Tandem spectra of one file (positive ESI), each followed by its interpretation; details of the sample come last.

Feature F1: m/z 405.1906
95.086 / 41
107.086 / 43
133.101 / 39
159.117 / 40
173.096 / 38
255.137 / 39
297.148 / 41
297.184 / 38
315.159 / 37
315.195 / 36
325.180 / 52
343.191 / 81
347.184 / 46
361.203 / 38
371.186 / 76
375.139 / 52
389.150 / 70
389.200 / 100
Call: By mass alone: 159.117 C12H15+, 133.101 C10H13+, 107.086 C8H11+, 95.086 C7H11+. No formula scored well. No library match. Eluted at 7.1 min.

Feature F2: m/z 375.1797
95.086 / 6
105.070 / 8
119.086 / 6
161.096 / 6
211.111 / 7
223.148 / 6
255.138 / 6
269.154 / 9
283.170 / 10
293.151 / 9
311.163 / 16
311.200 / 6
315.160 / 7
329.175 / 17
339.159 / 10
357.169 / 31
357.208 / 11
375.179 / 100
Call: By mass alone: 119.086 C9H11+, 105.070 C8H9+, 95.086 C7H11+. No formula scored well. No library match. Eluted at 7.2 min.

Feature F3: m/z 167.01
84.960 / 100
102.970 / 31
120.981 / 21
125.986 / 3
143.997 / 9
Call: Likely calcium adduct ion: CaC3H8N2O2Na+. Eluted at 7.1 min.

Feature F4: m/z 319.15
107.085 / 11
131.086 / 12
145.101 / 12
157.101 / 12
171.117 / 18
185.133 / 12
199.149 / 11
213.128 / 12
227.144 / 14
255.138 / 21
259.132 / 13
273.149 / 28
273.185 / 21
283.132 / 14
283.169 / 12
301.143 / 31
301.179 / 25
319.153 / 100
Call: By mass alone: 131.086 C10H11+, 107.085 C8H11+. No formula scored well. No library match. Eluted at 7.1 min.

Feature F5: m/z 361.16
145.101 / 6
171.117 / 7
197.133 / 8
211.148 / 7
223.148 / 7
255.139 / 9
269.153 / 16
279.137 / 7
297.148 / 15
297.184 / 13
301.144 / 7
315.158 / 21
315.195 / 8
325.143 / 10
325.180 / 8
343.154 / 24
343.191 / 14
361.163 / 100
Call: By mass alone: 171.117 C13H15+. No formula scored well. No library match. Eluted at 7.0 min.

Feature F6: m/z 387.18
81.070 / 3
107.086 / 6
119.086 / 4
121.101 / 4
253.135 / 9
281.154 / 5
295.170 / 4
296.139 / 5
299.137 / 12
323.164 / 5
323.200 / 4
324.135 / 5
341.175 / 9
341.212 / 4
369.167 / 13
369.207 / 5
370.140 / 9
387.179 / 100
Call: By mass alone: 121.101 C9H13+, 119.086 C9H11+, 107.086 C8H11+, 81.070 C6H9+. No formula scored well. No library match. Eluted at 7.1 min.

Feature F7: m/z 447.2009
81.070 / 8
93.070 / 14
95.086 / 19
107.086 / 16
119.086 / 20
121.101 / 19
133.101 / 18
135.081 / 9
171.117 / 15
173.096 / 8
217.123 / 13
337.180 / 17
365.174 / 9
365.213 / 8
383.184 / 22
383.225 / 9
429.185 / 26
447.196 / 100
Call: By mass alone: 171.117 C13H15+, 135.081 C9H11O+, 133.101 C10H13+, 121.101 C9H13+, 119.086 C9H11+, 107.086 C8H11+, 95.086 C7H11+, 93.070 C7H9+, 81.070 C6H9+. No formula scored well. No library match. Eluted at 7.1 min.

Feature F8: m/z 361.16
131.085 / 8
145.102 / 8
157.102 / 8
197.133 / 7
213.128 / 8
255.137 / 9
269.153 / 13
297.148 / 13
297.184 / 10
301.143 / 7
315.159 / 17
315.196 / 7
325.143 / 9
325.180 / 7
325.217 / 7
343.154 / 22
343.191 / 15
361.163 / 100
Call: By mass alone: 131.085 C10H11+. No formula scored well. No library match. Eluted at 7.1 min.

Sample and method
Source given for the study: environmental samples
MS platform: Q Exactive
Study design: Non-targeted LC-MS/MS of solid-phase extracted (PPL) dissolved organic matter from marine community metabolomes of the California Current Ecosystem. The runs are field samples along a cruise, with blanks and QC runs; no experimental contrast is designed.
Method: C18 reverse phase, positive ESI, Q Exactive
Material: seawater dissolved organic matter
Extract: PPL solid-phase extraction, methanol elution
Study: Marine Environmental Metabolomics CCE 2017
